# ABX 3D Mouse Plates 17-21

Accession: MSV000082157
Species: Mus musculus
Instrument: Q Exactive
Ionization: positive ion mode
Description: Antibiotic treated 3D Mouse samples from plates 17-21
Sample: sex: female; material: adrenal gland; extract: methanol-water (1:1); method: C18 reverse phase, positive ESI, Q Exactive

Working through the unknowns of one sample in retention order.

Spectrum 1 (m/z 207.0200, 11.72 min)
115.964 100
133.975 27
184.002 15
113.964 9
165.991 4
Likely inorganic or metal-containing ion. This scan alone may not settle the call. Estimated probability 0.71.

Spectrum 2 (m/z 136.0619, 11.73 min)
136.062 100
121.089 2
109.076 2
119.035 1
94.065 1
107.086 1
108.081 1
The ion is C5H6N5+.

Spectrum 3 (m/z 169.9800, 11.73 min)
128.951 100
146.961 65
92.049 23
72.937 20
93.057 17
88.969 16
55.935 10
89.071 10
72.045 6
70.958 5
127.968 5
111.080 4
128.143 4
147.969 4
Likely inorganic or metal-containing ion. Estimated probability 0.80.

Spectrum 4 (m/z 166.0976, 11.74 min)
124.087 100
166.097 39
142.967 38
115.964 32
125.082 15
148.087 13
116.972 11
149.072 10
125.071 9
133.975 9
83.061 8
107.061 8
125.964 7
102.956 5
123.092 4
Ion C8H12N3O+, likely [M+H]+ of C8H11N3O; structure open. Estimated probability 0.81.
Assigned peaks: 83.061: C4H7N2+ loss of C4H5NO | 107.061: C6H7N2+ loss of C2H5NO | 123.092: C7H11N2+ loss of HNCO | 124.087: C6H10N3+ loss of C2H2O | 125.071: C6H9N2O+ loss of C2H3N | 148.087: C8H10N3+ loss of H2O | 149.072: C8H9N2O+ loss of NH3 | 166.097: C8H12N3O+ precursor

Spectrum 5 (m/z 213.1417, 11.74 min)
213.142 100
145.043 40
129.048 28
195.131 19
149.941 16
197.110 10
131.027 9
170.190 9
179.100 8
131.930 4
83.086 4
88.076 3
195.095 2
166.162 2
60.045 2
Precursor loses H2O to 195.131. Fragments with one fitting formula: 83.086 C6H11+.

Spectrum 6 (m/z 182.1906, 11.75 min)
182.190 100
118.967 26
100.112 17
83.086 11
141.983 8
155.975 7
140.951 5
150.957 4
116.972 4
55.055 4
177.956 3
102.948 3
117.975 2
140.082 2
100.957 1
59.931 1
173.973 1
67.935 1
The ion is C12H24N+.

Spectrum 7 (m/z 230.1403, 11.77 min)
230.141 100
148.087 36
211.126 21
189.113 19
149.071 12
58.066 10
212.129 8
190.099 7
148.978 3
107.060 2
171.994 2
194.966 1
Ion formula probably C12H16N5+. Estimated probability 0.56.
Assigned peaks: 58.066: C3H8N+ | 107.060: C6H7N2+ | 148.087: C8H10N3+ loss of C4H6N2 | 189.113: C10H13N4+ loss of C2H3N | 230.141: C12H16N5+ precursor

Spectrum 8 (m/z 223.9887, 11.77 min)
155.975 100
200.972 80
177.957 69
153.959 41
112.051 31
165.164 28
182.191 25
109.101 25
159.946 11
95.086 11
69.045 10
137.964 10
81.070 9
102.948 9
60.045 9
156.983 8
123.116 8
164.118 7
Likely inorganic or metal-containing ion. Estimated probability 0.80.

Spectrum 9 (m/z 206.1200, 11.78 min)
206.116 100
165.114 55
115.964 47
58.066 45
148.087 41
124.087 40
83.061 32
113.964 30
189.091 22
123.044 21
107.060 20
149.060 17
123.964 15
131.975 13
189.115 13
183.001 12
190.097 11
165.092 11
Fragments with one fitting formula: 58.066 C3H8N+.

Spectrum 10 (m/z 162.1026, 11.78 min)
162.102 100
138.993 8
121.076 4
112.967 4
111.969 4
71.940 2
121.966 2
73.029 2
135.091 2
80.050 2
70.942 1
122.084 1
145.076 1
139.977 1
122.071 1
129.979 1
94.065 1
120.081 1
Likely inorganic or metal-containing ion. This scan alone may not settle the call. Estimated probability 0.78.

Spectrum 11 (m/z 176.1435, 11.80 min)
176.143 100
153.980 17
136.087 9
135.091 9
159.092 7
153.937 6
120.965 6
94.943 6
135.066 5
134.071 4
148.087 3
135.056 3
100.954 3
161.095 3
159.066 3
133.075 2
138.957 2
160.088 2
Ion formula probably C12H18N+. This scan alone may not settle the call.

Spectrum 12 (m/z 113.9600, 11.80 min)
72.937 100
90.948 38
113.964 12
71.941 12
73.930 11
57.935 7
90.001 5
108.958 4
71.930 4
Likely inorganic or metal-containing ion. Estimated probability 0.80.

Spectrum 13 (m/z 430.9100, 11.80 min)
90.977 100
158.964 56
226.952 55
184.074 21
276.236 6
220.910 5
Likely inorganic or metal-containing ion. Estimated probability 0.80.

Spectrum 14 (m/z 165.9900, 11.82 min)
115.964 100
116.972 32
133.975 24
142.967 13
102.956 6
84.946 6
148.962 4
Likely inorganic or metal-containing ion. Estimated probability 0.80.

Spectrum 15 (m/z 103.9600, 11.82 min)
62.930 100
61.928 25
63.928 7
Likely inorganic or metal-containing ion. Estimated probability 0.80.

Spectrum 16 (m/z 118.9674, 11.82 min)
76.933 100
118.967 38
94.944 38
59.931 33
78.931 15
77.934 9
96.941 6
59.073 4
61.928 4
Likely inorganic or metal-containing ion. Estimated probability 0.80.

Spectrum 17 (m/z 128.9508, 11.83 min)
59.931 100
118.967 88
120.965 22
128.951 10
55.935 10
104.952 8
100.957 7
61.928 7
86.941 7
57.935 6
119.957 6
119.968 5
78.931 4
Likely inorganic or metal-containing ion. Estimated probability 0.80.

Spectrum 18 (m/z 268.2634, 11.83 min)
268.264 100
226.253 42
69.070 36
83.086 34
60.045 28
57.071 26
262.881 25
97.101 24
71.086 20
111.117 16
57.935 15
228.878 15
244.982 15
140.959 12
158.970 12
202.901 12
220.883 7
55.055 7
Ion C17H34NO+, likely [M+H]+ of C17H33NO; structure open. Estimated probability 0.76.
Assigned peaks: 55.055: C4H7+ | 57.071: C4H9+ | 60.045: C2H6NO+ | 69.070: C5H9+ | 71.086: C5H11+ | 83.086: C6H11+ | 97.101: C7H13+ | 111.117: C8H15+ | 226.253: C15H32N+ loss of C2H2O | 268.264: C17H34NO+ precursor
Possible structures for C17H33NO [M+H]+ (probability): N-[(E)-pentadec-2-enyl]acetamide, CCCCCCCCCCCCC=CCNC(C)=O, p=26% | something else, p=74%

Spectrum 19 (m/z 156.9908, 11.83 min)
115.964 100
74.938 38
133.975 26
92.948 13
Likely inorganic or metal-containing ion. Estimated probability 0.80.

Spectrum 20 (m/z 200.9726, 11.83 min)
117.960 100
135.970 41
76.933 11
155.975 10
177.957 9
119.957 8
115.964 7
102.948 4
Likely inorganic or metal-containing ion. Estimated probability 0.80.

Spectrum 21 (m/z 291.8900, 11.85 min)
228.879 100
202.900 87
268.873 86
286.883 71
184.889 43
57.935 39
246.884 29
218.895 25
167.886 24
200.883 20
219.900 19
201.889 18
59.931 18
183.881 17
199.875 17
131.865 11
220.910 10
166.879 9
Likely inorganic or metal-containing ion. Estimated probability 0.80.

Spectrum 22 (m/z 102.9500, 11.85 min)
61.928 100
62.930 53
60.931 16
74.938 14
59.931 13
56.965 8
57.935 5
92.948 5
Likely inorganic or metal-containing ion. Estimated probability 0.80.

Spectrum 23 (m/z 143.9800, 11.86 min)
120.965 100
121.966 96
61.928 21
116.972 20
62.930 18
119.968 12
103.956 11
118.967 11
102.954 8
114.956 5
Likely inorganic or metal-containing ion. Estimated probability 0.80.

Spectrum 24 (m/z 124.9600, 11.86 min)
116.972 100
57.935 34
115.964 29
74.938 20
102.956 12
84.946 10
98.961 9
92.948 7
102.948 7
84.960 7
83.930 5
Likely inorganic or metal-containing ion. Estimated probability 0.80.

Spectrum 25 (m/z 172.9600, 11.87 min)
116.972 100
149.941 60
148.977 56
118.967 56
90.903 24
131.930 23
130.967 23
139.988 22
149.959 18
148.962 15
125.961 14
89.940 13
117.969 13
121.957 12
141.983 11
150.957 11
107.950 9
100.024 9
Likely inorganic or metal-containing ion. Estimated probability 0.80.
